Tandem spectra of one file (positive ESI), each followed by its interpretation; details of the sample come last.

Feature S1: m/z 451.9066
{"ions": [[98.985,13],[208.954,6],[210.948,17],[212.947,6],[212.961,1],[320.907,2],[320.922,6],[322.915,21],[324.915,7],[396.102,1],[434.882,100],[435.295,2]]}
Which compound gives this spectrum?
Reads as inorganic or metal-containing ion. Eluted at 0.8 min.

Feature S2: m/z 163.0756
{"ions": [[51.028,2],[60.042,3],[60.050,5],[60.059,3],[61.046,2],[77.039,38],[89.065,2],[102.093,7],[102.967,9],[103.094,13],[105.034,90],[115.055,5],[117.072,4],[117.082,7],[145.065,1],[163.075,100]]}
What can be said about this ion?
C10H11O2+; most likely C10H10O2 as [M+H]+. No structure assigned. This scan alone may not settle the call. Eluted at 0.9 min.
Annotated peaks: 77.039 C6H5+ (loss of C4H6O2); 105.034 C7H5O+ (loss of C3H6O); 115.055 C9H7+ (loss of CH4O2); 163.075 C10H11O2+ precursor
Candidates for C10H10O2 [M+H]+, with the chance of each: 0.11 [6-(2-methoxyethenyl)cyclohexa-2,4-dien-1-ylidene]methanone, COC=CC1C=CC=CC1=C=O; 0.10 1-(7-methoxycyclohepta-1,3,4,6-tetraen-1-yl)ethanone, COC1=CC=C=CC=C1C(C)=O; 0.08 Benzoylacetone, CC(=O)CC(=O)c1ccccc1; 0.03 cyclopropyl benzoate, O=C(OC1CC1)c1ccccc1; 0.68 not listed

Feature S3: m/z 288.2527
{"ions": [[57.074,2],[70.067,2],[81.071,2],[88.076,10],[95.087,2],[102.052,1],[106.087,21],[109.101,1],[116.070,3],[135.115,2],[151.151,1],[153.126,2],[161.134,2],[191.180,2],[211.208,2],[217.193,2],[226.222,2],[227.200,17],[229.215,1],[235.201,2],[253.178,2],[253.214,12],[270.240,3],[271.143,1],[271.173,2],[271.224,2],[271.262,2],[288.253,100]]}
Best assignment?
Likely Lauryl diethanolamide, CCCCCCCCCCCC(=O)N(CCO)CCO or a close isomer (C16H33NO3, [M+H]+). Class: Fatty Acyls. Eluted at 0.9 min.
Annotated peaks: 88.076 C4H10NO+; 95.087 C7H11+ (loss of C9H23NO3); 106.087 C4H12NO2+ (loss of C12H22O); 109.101 C8H13+ (loss of C8H21NO3); 116.070 C5H10NO2+ (loss of C11H24O); 153.126 C10H17O+ (loss of C6H17NO2); 191.180 C14H23+ (loss of C2H11NO3); 217.193 C16H25+ (loss of H9NO3); 227.200 C14H27O2+ (loss of C2H7NO); 229.215 C14H29O2+ (loss of C2H5NO); 253.214 C16H29O2+ (loss of H2O + NH3); 288.253 C16H34NO3+ precursor
Candidates for C16H33NO3 [M+H]+, with the chance of each: 0.86 Lauryl diethanolamide, CCCCCCCCCCCC(=O)N(CCO)CCO; 0.14 not listed

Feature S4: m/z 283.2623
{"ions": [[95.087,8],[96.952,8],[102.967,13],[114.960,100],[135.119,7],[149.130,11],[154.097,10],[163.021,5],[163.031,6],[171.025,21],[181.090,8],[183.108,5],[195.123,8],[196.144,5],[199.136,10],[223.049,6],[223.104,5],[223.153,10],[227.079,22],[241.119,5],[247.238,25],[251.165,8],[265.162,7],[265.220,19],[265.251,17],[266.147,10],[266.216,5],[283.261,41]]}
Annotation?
Tentative composition C18H35O2+. This scan alone may not settle the call. Eluted at 0.9 min.

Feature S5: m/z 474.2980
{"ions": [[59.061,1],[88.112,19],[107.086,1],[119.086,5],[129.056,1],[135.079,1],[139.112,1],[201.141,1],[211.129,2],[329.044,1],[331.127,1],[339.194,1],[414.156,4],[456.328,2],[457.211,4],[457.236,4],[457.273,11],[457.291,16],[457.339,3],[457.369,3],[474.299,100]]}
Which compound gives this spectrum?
Mass differences fit NH3 to 457.273. By mass alone: 119.086 C9H11+, 107.086 C8H11+, 88.112 C5H14N+, 59.061 C2H7N2+. No confident formula. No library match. Eluted at 0.8 min.

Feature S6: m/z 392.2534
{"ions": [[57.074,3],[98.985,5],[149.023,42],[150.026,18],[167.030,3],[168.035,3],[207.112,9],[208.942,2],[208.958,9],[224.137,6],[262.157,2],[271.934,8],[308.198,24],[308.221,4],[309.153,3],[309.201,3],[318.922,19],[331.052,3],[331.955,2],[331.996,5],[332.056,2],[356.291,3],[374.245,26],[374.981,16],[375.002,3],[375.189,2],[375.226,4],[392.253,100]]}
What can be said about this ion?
C21H34N3O4+; most likely C21H33N3O4 as [M+H]+. No structure assigned. Class: Benzene and substituted derivatives. This scan alone may not settle the call. Eluted at 0.8 min.
Annotated peaks: 149.023 C8H5O3+; 207.112 C11H15N2O2+ (loss of C10H19NO2); 308.221 C18H30NO3+ (loss of C3H4N2O); 374.245 C21H32N3O3+ (loss of H2O); 375.226 C21H31N2O4+ (loss of NH3); 392.253 C21H34N3O4+ precursor

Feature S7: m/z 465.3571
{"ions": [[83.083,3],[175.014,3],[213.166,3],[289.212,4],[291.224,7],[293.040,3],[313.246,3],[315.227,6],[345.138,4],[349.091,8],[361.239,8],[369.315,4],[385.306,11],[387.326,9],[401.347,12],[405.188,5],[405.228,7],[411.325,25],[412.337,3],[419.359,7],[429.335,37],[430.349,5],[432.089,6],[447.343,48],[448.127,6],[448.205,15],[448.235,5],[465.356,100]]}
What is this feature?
Composition C28H49O5+; not identified further. Eluted at 0.8 min.

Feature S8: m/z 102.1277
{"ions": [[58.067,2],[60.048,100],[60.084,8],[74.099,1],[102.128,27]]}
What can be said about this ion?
Tentative composition C6H16N+. Some main peaks are unassigned, so the spectrum may be mixed. Eluted at 0.8 min.

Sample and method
Species named by the depositors: Homo sapiens
Study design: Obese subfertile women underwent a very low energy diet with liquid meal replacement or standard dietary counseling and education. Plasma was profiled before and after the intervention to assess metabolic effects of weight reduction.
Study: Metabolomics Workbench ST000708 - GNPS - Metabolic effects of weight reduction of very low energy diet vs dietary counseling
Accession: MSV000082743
